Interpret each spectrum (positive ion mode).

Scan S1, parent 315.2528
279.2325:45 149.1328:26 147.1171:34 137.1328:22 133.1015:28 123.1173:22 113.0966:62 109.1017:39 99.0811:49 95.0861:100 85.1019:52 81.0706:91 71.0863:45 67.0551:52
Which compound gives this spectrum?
C18H35O4+; most likely C18H34O4 as [M+H]+. No structure assigned. Class: Fatty Acyls. RT 931 s.
Peak formulas, by exact mass: 279.2325 C18H31O2+ loss of 2 H2O; 149.1328 C11H17+; 147.1171 C11H15+; 137.1328 C10H17+; 133.1015 C10H13+; 123.1173 C9H15+; 113.0966 C7H13O+; 109.1017 C8H13+; 99.0811 C6H11O+; 95.0861 C7H11+; 85.1019 C6H13+; 81.0706 C6H9+; 71.0863 C5H11+; 67.0551 C5H7+

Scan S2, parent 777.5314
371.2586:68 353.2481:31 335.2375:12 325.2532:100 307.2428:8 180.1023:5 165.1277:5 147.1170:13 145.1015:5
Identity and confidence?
Best ion formula, uncertain: C48H73O8+. RT 929 s.
Peak formulas, by exact mass: 371.2586 C24H35O3+; 353.2481 C24H33O2+; 335.2375 C24H31O+; 325.2532 C23H33O+; 307.2428 C23H31+; 165.1277 C11H17O+; 147.1170 C11H15+; 145.1015 C11H13+

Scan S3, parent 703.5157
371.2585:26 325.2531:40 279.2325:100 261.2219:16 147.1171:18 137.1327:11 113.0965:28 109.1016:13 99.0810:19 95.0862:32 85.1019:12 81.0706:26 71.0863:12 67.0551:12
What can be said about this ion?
Formula candidates: C42H71O8+ 0.69. Top candidate: [M+H]+ of C42H70O8. If C42H71O8+: fragments: 371.2585 C24H35O3+, 325.2531 C23H33O+, 279.2325 C18H31O2+, 261.2219 C18H29O+, 147.1171 C11H15+, 137.1327 C10H17+, 113.0965 C7H13O+, 109.1016 C8H13+, 99.0810 C6H11O+, 95.0862 C7H11+, 85.1019 C6H13+, 81.0706 C6H9+, 71.0863 C5H11+, 67.0551 C5H7+. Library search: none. RT 929 s.

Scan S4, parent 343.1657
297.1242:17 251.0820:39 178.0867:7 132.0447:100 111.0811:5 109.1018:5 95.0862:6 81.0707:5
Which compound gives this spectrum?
[M+H]+ of C19H22N2O4; a weak lead is CCOC(=O)Nc1ccccc1Cc1ccccc1NC(=O)OCC or something close to it. Class: Benzene and substituted derivatives. RT 925 s.
Peak formulas, by exact mass: 297.1242 C17H17N2O3+ loss of C2H6O; 178.0867 C10H12NO2+; 132.0447 C8H6NO+; 111.0811 C7H11O+; 109.1018 C8H13+; 95.0862 C7H11+; 81.0707 C6H9+
Structure candidates for C19H22N2O4 [M+H]+, most likely first: CCOC(=O)Nc1ccccc1Cc1ccccc1NC(=O)OCC 0.32; CCOC(=O)Nc1ccc(Cc2ccc(NC(=O)OCC)cc2)cc1 0.26; CCOC(=O)Nc1ccc(Cc2ccccc2NC(=O)OCC)cc1 0.06; not listed 0.36

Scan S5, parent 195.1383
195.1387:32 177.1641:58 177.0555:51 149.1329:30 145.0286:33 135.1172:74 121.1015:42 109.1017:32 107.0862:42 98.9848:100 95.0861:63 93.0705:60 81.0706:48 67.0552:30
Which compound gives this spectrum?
Composition C12H19O2+; not identified further. RT 926 s.
Peak formulas, by exact mass: 195.1387 precursor; 149.1329 C11H17+ loss of CH2O2; 135.1172 C10H15+ loss of C2H4O2; 121.1015 C9H13+ loss of C3H6O2; 109.1017 C8H13+ loss of C4H6O2; 107.0862 C8H11+ loss of C4H8O2; 95.0861 C7H11+; 93.0705 C7H9+; 81.0706 C6H9+; 67.0552 C5H7+

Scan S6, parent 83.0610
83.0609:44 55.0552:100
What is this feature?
C4H7N2+; most likely C4H6N2 as [M+H]+. No structure assigned. RT 921 s.

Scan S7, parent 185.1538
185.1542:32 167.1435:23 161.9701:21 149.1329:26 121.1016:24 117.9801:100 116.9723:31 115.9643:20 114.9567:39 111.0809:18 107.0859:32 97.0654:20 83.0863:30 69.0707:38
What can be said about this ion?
C11H21O2+; most likely C11H20O2 as [M+H]+. No structure assigned. RT 925 s.
Peak formulas, by exact mass: 185.1542 precursor; 167.1435 C11H19O+ loss of H2O; 149.1329 C11H17+ loss of 2 H2O; 121.1016 C9H13+ loss of C2H8O2; 111.0809 C7H11O+ loss of C4H10O; 107.0859 C8H11+ loss of C3H10O2; 97.0654 C6H9O+ loss of C5H12O; 83.0863 C6H11+; 69.0707 C5H9+

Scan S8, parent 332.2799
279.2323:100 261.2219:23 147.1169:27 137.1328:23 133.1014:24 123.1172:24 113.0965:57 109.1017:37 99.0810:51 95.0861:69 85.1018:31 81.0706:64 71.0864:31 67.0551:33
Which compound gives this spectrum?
C18H38NO4+; most likely C18H34O4 as [M+NH4]+. No structure assigned. RT 928 s.
Peak formulas, by exact mass: 279.2323 C18H31O2+ loss of 2 H2O + NH3; 261.2219 C18H29O+ loss of H9NO3; 147.1169 C11H15+; 137.1328 C10H17+; 133.1014 C10H13+; 123.1172 C9H15+; 113.0965 C7H13O+; 109.1017 C8H13+; 99.0810 C6H11O+; 95.0861 C7H11+; 85.1018 C6H13+; 81.0706 C6H9+; 71.0864 C5H11+; 67.0551 C5H7+

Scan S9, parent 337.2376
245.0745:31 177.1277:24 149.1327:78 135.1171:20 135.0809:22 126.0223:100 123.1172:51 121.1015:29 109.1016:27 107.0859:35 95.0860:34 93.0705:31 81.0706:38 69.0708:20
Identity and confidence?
C20H33O4+; most likely C20H32O4 as [M+H]+. No structure assigned. RT 920 s.
Peak formulas, by exact mass: 177.1277 C12H17O+; 149.1327 C11H17+; 135.1171 C10H15+; 135.0809 C9H11O+; 123.1172 C9H15+; 121.1015 C9H13+; 109.1016 C8H13+; 107.0859 C8H11+; 95.0860 C7H11+; 93.0705 C7H9+; 81.0706 C6H9+; 69.0708 C5H9+

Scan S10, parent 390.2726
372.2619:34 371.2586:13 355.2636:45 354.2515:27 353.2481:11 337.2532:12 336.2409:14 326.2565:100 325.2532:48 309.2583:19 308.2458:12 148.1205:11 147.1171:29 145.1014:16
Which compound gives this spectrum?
Composition C24H37O4+; not identified further. The selected precursor is its M+1 isotope peak. RT 927 s.

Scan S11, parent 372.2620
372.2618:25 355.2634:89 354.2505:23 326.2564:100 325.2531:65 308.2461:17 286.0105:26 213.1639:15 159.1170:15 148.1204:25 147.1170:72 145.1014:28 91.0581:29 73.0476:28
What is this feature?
Best ion formula, uncertain: C24H35O3+. The selected precursor is its M+1 isotope peak. RT 929 s.

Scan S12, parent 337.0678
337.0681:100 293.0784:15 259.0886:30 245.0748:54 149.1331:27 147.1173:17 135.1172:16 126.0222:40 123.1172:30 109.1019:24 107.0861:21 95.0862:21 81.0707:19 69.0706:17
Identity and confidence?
Best ion formula, uncertain: C17H14NaO6+. This ion alone may not settle the call. RT 925 s.

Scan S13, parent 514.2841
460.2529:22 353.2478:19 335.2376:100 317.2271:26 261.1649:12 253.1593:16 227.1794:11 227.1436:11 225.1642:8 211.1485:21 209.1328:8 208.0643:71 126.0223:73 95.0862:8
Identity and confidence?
Tentatively 7-oxo-taurodeoxycholate, CC(CCC(=O)NCCS(=O)(=O)O)C1CCC2C3C(=O)CC4CC(O)CCC4(C)C3CC(O)C12C (C26H43NO7S, [M+H]+). Class: Steroids and steroid derivatives. RT 927 s.
Peak formulas, by exact mass: 460.2529 C26H38NO4S+ loss of 3 H2O; 353.2478 C24H33O2+; 335.2376 C24H31O+; 317.2271 C24H29+; 261.1649 C20H21+; 253.1593 C18H21O+; 227.1794 C17H23+; 227.1436 C16H19O+; 225.1642 C17H21+; 211.1485 C16H19+; 209.1328 C16H17+; 208.0643 C7H14NO4S+; 126.0223 C2H8NO3S+; 95.0862 C7H11+
Structure candidates for C26H43NO7S [M+H]+, most likely first: 7-oxo-taurodeoxycholate, CC(CCC(=O)NCCS(=O)(=O)O)C1CCC2C3C(=O)CC4CC(O)CCC4(C)C3CC(O)C12C 0.52; not listed 0.48

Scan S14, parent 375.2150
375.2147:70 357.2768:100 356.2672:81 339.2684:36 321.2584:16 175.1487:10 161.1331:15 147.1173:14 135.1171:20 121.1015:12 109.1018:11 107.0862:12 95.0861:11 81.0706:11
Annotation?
Composition C20H32NaO5+; not identified further. This ion alone may not settle the call. Much of the strong signal is not assigned to this ion. RT 920 s.

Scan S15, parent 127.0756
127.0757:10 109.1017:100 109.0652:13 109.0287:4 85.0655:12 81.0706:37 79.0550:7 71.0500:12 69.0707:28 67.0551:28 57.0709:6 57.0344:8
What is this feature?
C7H11O2+; most likely C7H10O2 as [M+H]+. No structure assigned. RT 924 s.
Peak formulas, by exact mass: 127.0757 precursor; 109.0652 C7H9O+ loss of H2O; 85.0655 C5H9O+ loss of C2H2O; 81.0706 C6H9+ loss of CH2O2; 79.0550 C6H7+ loss of CH4O2; 71.0500 C4H7O+ loss of C3H4O; 69.0707 C5H9+ loss of C2H2O2; 67.0551 C5H7+ loss of C2H4O2; 57.0709 C4H9+ loss of C3H2O2; 57.0344 C3H5O+ loss of C4H6O

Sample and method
Sample origin: Mus musculus
Acquired on: Q-Exactive
Study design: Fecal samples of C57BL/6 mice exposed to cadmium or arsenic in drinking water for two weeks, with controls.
Method: nanoLC Q-Exactive positive DDA
Medium: drinking water
Strain: C57BL/6
Time: 2 weeks exposure
Material: feces
Dataset: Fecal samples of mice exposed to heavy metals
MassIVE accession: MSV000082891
